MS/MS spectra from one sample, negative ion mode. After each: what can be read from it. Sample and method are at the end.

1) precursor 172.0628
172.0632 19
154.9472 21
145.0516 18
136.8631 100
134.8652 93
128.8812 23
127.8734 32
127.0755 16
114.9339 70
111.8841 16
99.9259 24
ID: No annotation. The spectrum may be mixed. Retention time: 16.1 min. Energy setting: 40.

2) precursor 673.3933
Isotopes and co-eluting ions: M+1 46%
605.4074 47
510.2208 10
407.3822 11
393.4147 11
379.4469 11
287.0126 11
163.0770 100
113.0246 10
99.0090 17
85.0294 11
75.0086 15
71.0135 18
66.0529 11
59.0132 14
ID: No annotation. Retention time: 16.3 min. Energy setting: 40.

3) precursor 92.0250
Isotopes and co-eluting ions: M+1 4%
92.0250 76 C4H2N3- (precursor)
65.0139 100 C3HN2- loss of HCN
ID: C4H2N3-; most likely C4H3N3 as [M-H]-. No structure assigned. A better scan would help confirm this. Estimated probability 0.93. Retention time: 16.5 min. Energy setting: 40.

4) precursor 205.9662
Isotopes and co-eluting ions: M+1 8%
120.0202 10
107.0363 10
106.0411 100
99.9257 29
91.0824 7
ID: Not annotated. Retention time: 16.6 min. Energy setting: 40.

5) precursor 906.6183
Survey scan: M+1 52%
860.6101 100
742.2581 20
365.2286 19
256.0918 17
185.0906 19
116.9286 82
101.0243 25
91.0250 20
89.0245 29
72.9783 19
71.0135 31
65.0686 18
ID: Unassigned. Retention time: 16.6 min. Energy setting: 40.

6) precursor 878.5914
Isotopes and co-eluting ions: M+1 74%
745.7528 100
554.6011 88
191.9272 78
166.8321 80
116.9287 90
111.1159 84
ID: Ion formula probably C49H85NO10P-. Much of the strong signal is not assigned to this ion. Retention time: 16.6 min. Energy setting: 40.

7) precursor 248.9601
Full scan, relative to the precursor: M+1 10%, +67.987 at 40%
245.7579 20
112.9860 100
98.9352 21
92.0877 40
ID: Reads as inorganic or metal-containing ion. Estimated probability 0.65. Retention time: 16.6 min. Energy setting: 40.

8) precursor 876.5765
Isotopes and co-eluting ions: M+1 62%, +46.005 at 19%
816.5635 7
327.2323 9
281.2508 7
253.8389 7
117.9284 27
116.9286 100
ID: Ion formula probably C47H84NNaO10P-. Another ion of the same compound would help confirm this. Much of the strong signal is not assigned to this ion. Retention time: 16.7 min. Energy setting: 40.

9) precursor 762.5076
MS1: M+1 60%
724.7740 15
428.7362 16
335.8602 14
327.2334 19 C22H31O2-
255.2335 53 C16H31O2-
246.2150 13
168.0421 16 C8H8O4-•
157.0091 14
110.0696 16
98.8744 13
92.0807 31
78.9588 100 O3P-
ID: A weak lead: PE 38:6, C43H74NO8P, [M-H]-. Estimated probability 0.51. Retention time: 16.7 min. Energy setting: 40.

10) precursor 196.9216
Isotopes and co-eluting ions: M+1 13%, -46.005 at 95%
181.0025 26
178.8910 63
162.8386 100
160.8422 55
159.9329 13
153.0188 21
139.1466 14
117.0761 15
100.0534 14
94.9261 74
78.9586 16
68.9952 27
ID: Reads as inorganic or metal-containing ion. Estimated probability 0.65. Retention time: 16.8 min. Energy setting: 40.

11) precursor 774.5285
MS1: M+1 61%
503.5765 21
355.1017 19
327.2383 17
323.6573 18
315.9771 19
279.2325 100 C18H31O2-
278.7511 18
227.2018 38 C14H27O2-
78.9588 45 O3P-
ID: Probably PC 32:2, C40H76NO8P, as [M+HCOO]-. Estimated probability 0.82. Retention time: 16.8 min. Energy setting: 40.

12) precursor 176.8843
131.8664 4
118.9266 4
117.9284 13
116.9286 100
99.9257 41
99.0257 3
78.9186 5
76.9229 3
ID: Reads as inorganic or metal-containing ion. Estimated probability 0.80. The spectrum may be mixed. Retention time: 16.9 min. Energy setting: 40.

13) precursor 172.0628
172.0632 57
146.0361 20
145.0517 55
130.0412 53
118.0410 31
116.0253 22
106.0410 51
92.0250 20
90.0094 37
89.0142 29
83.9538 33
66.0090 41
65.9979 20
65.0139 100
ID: Mass differences fit HCN to 145.0517. Retention time: 17.0 min. Energy setting: 40.

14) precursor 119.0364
119.0362 36 C5H3N4- (precursor)
104.0255 6
93.0091 8
92.0250 80 C4H2N3- loss of HCN
92.0142 58
91.0300 100
79.0301 7 C4H3N2- loss of CN2
77.0141 69 C4HN2- loss of CH2N2
67.0297 6
66.0091 7
65.9980 51
65.0139 97 C3HN2- loss of C2H2N2
64.0187 12 C4H2N- loss of CHN3
50.0028 27 C3N- loss of C2H3N3
ID: C5H3N4-; most likely C5H4N4 as [M-H]-. No structure assigned. Estimated probability 0.98. The spectrum may be mixed. Retention time: 17.1 min. Energy setting: 40.

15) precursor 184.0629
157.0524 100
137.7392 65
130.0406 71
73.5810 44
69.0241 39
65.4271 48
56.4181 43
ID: C9H6N5-; most likely C9H7N5 as [M-H]-. No structure assigned. Much of the strong signal is not assigned to this ion. Retention time: 17.1 min. Energy setting: 40.

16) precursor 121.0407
111.0594 9
106.0045 19
93.0206 30
93.0094 14 C4HN2O- loss of C2H4
82.0168 14 C3H2N2O-•
79.0300 11 C4H3N2- loss of C2H2O
78.0219 7
77.0141 10 C4HN2- loss of C2H4O
66.0092 16
65.9980 100 C3NO- loss of C3H5N
65.0139 69 C3HN2- loss of C3H4O
50.0030 10 C3N- loss of C3H5NO
ID: C6H5N2O-; most likely C6H6N2O as [M-H]-. No structure assigned. Estimated probability 0.75. The spectrum may be mixed. Retention time: 17.1 min. Energy setting: 40.

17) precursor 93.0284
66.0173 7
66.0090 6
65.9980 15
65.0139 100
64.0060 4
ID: Ion formula probably C4H2N3-. The selected precursor is its M+1 isotope peak. Estimated probability 0.61. The spectrum may be mixed. Retention time: 17.1 min. Energy setting: 40.

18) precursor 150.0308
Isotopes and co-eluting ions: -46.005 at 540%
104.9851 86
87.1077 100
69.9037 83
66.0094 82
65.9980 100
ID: Ion formula probably C6H4N3O2-. Much of the strong signal is not assigned to this ion. Retention time: 17.1 min. Energy setting: 40.

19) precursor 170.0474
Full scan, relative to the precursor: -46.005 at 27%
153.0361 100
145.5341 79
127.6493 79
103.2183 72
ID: The ion is C8H4N5-. A better scan would help confirm this. Much of the strong signal is not assigned to this ion. Retention time: 17.1 min. Energy setting: 40.

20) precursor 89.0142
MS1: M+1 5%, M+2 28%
89.0142 100 C5HN2- (precursor)
77.9983 1
62.0030 14 C4N- loss of HCN
ID: Ion formula probably C5HN2-. Possibly formed in the source. Estimated probability 0.87. Retention time: 17.1 min. Energy setting: 40.

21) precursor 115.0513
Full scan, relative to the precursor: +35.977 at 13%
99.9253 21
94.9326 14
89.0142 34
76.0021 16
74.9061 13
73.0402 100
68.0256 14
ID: C4H7N2O2-; most likely C4H8N2O2 as [M-H]-. No structure assigned. Retention time: 17.2 min. Energy setting: 40.

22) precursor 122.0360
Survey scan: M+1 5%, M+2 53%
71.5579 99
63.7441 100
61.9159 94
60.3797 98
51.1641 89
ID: The ion is C5H4N3O-. A better scan would help confirm this. Much of the strong signal is not assigned to this ion. Retention time: 17.2 min. Energy setting: 40.

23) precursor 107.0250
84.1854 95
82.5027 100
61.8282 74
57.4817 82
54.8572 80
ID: The ion is C5H3N2O-. A better scan would help confirm this. Much of the strong signal is not assigned to this ion. The spectrum may be mixed. Retention time: 17.3 min. Energy setting: 40.

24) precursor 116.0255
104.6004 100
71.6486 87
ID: The ion is C6H2N3-. A better scan would help confirm this. Much of the strong signal is not assigned to this ion. The spectrum may be mixed. Retention time: 17.4 min. Energy setting: 40.

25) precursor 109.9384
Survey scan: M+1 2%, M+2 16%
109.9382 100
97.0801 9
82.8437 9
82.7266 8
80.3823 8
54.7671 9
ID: Ion formula probably C2Cl2N-. The selected precursor is its M+2 isotope peak. Retention time: 17.4 min. Energy setting: 40.

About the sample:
Organism or sample type: Canis lupus familiaris
Mass spectrometer: Thermo Q Exactive Orbitrap
Run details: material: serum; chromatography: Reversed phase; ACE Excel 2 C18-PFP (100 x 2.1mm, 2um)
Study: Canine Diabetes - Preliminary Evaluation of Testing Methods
